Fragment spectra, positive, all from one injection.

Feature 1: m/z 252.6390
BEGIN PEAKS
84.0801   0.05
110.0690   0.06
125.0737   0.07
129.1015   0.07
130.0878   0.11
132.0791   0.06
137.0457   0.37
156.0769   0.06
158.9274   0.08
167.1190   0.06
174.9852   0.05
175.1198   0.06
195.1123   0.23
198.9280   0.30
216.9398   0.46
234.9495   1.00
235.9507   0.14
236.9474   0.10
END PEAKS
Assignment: Likely inorganic or metal-containing ion. Retention time: 1.6 min.

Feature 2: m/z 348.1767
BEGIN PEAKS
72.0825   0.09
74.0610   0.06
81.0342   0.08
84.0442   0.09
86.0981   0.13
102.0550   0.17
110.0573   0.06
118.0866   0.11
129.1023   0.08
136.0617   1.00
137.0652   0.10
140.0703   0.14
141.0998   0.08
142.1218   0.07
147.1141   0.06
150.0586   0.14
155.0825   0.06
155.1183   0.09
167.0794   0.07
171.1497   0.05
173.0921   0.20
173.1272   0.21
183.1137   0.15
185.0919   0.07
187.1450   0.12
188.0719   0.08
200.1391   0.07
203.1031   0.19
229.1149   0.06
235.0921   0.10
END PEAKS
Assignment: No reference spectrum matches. No confident formula. Low-mass fragments fit 173.0921 C7H13N2O3+, 171.1497 C9H19N2O+, 155.1183 C8H15N2O+, 140.0703 C7H10NO2+, 136.0617 C5H6N5+, 129.1023 C6H13N2O+, 118.0866 C5H12NO2+, 102.0550 C4H8NO2+, 84.0442 C4H6NO+. Often a marker: 136.0617 (protonated adenine); isomers are possible. Retention time: 1.8 min.

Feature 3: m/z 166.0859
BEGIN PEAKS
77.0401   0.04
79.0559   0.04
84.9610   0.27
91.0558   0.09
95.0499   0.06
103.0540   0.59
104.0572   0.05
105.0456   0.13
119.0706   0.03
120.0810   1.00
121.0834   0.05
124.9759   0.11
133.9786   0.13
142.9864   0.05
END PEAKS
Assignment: Likely Phenylalanine, NC(Cc1ccccc1)C(=O)O (C9H11NO2, [M+H]+). A better scan would help confirm this. Retention time: 1.7 min.
Peaks:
95.0499 C6H7O+ (loss of C3H5NO)
103.0540 C8H7+ (loss of CH5NO2)
Ranked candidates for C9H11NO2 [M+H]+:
Phenylalanine, NC(Cc1ccccc1)C(=O)O (0.84)
not listed (0.16)

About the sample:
Sample origin: Mus musculus
MS platform: maXis
Preparation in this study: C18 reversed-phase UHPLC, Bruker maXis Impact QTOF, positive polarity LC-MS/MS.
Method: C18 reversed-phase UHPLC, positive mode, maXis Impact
Title: SEED - Role of type I and type II natural killer T (NKT) cells in NASH (Non-alcoholic steatohepatitis)
Accession: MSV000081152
